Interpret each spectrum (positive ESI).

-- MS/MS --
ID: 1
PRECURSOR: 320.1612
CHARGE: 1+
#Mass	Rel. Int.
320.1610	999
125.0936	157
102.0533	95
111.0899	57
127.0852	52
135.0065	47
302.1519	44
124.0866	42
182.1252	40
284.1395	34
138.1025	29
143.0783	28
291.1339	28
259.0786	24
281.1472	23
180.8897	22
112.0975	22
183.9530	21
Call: Mass differences fit 2 H2O to 284.1395. By mass alone: 127.0852 C6H11N2O+. Formula: undetermined. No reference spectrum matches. tR 11.9 min. Energy setting: 23.

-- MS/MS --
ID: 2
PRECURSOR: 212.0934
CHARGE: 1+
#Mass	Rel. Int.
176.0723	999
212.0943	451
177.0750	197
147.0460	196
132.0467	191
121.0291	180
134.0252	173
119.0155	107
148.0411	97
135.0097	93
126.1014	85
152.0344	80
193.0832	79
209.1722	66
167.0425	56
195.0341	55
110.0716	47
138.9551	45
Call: Mass differences fit 2 H2O to 176.0723. Ranked ion formulas (unconfirmed): C7H18NO4S+ 0.63. If right, neutral C7H17NO4S, [M+H]+. Under C7H18NO4S+: main product ions: 176.0723 C7H14NO2S+, 148.0411 C5H10NO2S+, 147.0460 C6H11O2S+, 135.0097 C4H7O3S+, 134.0252 C4H8NO2S+, 132.0467 C5H10NOS+, 119.0155 C4H7O2S+. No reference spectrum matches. tR 12.0 min. Energy setting: 14.5.

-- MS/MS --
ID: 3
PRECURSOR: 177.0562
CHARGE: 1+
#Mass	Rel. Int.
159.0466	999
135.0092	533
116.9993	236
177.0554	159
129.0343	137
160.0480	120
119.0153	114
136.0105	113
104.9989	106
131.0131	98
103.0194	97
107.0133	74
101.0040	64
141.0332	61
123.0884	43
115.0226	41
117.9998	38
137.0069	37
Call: Likely aluminium adduct ion: AlC5H12NO4+. tR 12.0 min. Energy setting: 11.7.

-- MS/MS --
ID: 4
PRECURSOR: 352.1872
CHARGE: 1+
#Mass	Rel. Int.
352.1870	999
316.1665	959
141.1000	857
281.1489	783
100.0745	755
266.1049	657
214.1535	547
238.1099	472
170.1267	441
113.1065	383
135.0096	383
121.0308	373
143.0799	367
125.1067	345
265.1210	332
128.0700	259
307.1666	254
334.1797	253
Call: Mass differences fit 2 H2O to 316.1665. By mass alone: 170.1267 C8H16N3O+, 143.0799 C6H11N2O2+, 128.0700 C6H10NO2+, 125.1067 C7H13N2+, 113.1065 C6H13N2+, 100.0745 C5H10NO+. Formula: undetermined. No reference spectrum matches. tR 12.1 min. Energy setting: 26.

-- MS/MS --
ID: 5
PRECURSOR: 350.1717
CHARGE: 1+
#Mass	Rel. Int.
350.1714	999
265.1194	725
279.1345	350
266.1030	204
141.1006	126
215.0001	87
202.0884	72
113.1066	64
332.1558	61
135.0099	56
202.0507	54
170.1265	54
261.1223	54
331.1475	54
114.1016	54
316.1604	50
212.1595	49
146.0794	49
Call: By mass alone: 146.0794 C6H12NO3+, 141.1006 C7H13N2O+, 114.1016 C5H12N3+, 113.1066 C6H13N2+. Ranked ion formulas (unconfirmed): C14H28N3O5S+ 0.11. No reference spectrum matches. tR 12.0 min. Energy setting: 26.

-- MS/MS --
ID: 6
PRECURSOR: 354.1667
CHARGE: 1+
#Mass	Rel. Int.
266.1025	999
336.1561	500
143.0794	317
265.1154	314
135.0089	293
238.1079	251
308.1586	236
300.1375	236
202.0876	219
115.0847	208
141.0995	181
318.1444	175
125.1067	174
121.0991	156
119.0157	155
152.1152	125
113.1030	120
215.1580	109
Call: Mass differences fit H2O to 336.1561, 2 H2O to 318.1444. By mass alone: 125.1067 C7H13N2+. Formula: undetermined. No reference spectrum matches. tR 12.1 min. Energy setting: 26.

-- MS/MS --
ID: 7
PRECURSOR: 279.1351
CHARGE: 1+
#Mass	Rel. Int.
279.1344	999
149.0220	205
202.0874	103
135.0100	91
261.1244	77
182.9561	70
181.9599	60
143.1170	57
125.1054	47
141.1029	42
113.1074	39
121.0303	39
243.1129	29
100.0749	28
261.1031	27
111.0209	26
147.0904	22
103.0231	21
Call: Mass differences fit H2O to 261.1244, 2 H2O to 243.1129. Ranked ion formulas (unconfirmed): C11H23N2O4S+ 0.73. If right, neutral C11H22N2O4S, [M+H]+. Under C11H23N2O4S+: fragment formulas: 261.1244 C11H21N2O3S+, 243.1129 C11H19N2O2S+, 202.0874 C9H16NO2S+, 149.0220 C8H5O3+, 147.0904 C9H11N2+, 143.1170 C7H15N2O+, 135.0100 C4H7O3S+, 125.1054 C7H13N2+, 121.0303 C4H9O2S+, 100.0749 C5H10NO+. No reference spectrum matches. tR 11.8 min. Energy setting: 20.

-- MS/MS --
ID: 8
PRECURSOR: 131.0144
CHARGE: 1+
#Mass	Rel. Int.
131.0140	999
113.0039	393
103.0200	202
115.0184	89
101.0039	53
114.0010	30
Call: Best ion formula, uncertain: C5H7O2S+. tR 12.0 min. Energy setting: 8.
Assigned peaks: 131.0140 C5H7O2S+ (precursor); 113.0039 C5H5OS+ (H2O lost); 103.0200 C4H7OS+ (CO lost); 101.0039 C4H5OS+ (CH2O lost)

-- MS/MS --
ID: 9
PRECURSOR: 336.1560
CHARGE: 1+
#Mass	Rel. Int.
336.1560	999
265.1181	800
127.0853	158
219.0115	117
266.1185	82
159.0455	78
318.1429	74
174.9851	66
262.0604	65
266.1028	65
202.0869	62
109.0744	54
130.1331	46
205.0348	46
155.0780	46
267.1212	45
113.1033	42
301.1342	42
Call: By mass alone: 130.1331 C6H16N3+, 127.0853 C6H11N2O+, 109.0744 C6H9N2+. Formula: undetermined. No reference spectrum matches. tR 11.8 min. Energy setting: 24.

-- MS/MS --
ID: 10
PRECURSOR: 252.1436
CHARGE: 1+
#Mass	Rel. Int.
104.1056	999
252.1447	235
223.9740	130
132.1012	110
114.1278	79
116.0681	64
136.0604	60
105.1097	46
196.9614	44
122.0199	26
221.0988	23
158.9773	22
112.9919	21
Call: By mass alone: 136.0604 C5H6N5+, 104.1056 C5H14NO+. Ranked ion formulas (unconfirmed): C11H18N5O2+ 0.19. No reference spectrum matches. tR 11.8 min. Energy setting: 18.

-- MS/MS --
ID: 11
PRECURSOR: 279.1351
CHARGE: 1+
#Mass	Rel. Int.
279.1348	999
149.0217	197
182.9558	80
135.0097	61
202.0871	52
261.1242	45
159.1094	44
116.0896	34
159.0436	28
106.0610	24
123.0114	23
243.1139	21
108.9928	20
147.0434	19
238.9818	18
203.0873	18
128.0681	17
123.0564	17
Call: Mass differences fit H2O to 261.1242, 2 H2O to 243.1139. Formula: undetermined. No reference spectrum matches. tR 12.0 min. Energy setting: 20.

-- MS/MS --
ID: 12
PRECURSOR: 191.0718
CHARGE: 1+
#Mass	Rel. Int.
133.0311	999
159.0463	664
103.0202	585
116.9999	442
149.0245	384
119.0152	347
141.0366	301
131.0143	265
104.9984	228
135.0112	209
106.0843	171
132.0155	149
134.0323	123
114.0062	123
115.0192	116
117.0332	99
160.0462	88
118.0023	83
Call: Mass differences fit CH4O to 159.0463, C3H6 to 149.0245. Formula: undetermined. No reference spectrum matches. tR 11.9 min. Energy setting: 13.

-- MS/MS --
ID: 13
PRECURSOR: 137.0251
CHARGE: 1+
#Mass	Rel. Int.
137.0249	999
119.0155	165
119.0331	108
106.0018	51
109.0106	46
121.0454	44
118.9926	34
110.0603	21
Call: Best ion formula, uncertain: C4H9O3S+. This scan alone may not settle the call. tR 12.0 min. Energy setting: 8.5.

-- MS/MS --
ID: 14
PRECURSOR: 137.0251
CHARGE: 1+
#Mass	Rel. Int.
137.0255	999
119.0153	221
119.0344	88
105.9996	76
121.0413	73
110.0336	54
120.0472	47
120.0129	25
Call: Best ion formula, uncertain: C4H9O3S+. This scan alone may not settle the call. tR 11.8 min. Energy setting: 8.5.

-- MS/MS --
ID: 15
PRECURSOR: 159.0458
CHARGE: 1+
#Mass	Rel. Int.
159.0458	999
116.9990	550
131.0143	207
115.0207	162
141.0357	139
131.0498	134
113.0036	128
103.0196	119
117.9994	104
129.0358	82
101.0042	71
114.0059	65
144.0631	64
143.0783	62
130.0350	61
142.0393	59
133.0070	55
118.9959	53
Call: Mass differences fit H2O to 141.0357, CO to 131.0498, C2H4 to 131.0143, C3H6 to 116.9990. Ranked ion formulas (unconfirmed): C7H11O2S+ 0.63. Under C7H11O2S+: main product ions: 141.0357 C7H9OS+, 131.0143 C5H7O2S+, 129.0358 C6H9OS+, 116.9990 C4H5O2S+, 115.0207 C5H7OS+, 113.0036 C5H5OS+, 103.0196 C4H7OS+, 101.0042 C4H5OS+. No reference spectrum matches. tR 12.0 min. Energy setting: 10.

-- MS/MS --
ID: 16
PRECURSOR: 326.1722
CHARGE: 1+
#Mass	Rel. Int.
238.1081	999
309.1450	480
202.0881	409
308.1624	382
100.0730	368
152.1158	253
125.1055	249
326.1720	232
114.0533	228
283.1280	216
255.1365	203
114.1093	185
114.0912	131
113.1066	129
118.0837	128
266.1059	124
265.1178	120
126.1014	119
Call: Mass differences fit NH3 to 309.1450. By mass alone: 126.1014 C6H12N3+, 114.0533 C5H8NO2+, 113.1066 C6H13N2+. Ranked ion formulas (unconfirmed): C12H28N3O5S+ 0.12. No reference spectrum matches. tR 12.1 min. Energy setting: 24.

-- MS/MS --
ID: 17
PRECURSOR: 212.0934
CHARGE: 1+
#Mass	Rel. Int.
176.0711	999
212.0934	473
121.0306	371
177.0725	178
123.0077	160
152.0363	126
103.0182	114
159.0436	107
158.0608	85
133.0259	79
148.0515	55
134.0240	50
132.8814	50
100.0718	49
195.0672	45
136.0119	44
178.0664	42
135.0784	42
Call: Mass differences fit 2 H2O to 176.0711, C3H9NO2 to 121.0306. Formula: undetermined. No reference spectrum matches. tR 12.1 min. Energy setting: 14.5.

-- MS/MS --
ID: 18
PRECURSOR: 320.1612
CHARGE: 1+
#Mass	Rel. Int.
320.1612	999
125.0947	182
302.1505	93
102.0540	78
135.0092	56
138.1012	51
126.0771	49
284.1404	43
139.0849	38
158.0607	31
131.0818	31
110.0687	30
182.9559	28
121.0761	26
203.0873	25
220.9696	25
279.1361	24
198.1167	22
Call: Mass differences fit H2O to 302.1505, 2 H2O to 284.1404. By mass alone: 139.0849 C7H11N2O+, 138.1012 C7H12N3+, 125.0947 C8H13O+, 102.0540 C4H8NO2+. Formula: undetermined. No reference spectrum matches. tR 12.1 min. Energy setting: 23.

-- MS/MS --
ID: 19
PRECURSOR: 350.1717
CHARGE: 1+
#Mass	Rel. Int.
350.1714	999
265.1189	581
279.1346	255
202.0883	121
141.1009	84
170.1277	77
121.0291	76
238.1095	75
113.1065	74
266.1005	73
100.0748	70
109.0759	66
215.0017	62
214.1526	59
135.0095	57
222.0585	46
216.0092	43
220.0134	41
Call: By mass alone: 141.1009 C7H13N2O+, 113.1065 C6H13N2+, 100.0748 C5H10NO+. Ranked ion formulas (unconfirmed): C14H28N3O5S+ 0.09. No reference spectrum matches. tR 11.8 min. Energy setting: 26.

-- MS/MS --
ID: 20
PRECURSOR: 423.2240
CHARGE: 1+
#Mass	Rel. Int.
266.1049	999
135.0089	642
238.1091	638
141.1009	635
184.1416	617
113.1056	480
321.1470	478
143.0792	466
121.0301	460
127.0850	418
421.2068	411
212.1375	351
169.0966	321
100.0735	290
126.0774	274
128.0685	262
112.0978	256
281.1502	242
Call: By mass alone: 141.1009 C7H13N2O+, 127.0850 C6H11N2O+. Formula: undetermined. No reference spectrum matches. tR 11.9 min. Energy setting: 31.

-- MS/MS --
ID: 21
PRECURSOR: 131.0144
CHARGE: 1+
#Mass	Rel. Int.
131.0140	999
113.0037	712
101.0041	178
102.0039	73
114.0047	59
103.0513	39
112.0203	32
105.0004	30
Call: Best ion formula, uncertain: C5H7O2S+. tR 11.9 min. Energy setting: 8.
Assigned peaks: 131.0140 C5H7O2S+ (precursor); 113.0037 C5H5OS+ (H2O lost); 105.0004 C3H5O2S+ (C2H2 lost); 101.0041 C4H5OS+ (CH2O lost)

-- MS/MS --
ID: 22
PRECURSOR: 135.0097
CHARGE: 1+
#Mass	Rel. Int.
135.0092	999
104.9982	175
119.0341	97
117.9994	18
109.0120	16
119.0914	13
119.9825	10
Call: Mass differences fit CH2O to 104.9982. Formula: undetermined. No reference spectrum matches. tR 12.1 min. Energy setting: 8.

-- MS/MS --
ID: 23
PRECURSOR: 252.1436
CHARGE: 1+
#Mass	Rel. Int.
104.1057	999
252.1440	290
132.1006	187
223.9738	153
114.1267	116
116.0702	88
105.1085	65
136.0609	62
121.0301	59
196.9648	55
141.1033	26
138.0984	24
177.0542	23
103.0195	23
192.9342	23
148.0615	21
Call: By mass alone: 136.0609 C5H6N5+, 132.1006 C6H14NO2+, 114.1267 C7H16N+, 104.1057 C5H14NO+. Ranked ion formulas (unconfirmed): C11H18N5O2+ 0.36. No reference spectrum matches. tR 12.0 min. Energy setting: 18.

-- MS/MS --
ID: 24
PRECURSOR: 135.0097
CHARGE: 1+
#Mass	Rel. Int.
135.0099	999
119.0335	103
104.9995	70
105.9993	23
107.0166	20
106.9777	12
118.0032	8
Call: Mass differences fit C2H4 to 106.9777, CH2O to 104.9995. Formula: undetermined. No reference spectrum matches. tR 11.9 min. Energy setting: 8.

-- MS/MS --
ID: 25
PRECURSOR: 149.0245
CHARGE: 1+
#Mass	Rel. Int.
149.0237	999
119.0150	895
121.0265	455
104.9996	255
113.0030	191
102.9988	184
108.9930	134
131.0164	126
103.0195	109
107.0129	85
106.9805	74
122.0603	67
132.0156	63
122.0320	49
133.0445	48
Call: Mass differences fit CH2O to 119.0150, 2 H2O to 113.0030, CH2O2 to 103.0195. Formula: undetermined. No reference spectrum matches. tR 11.9 min. Energy setting: 9.

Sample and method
Source: Homo sapiens
Instrument: Agilent 6550 QTOF
Material: follicular fluid
Method: HILIC positive mode
Clinical group: unexplained infertility
Sample: fertility status: UI; sample source: Follicular fluid
Dataset: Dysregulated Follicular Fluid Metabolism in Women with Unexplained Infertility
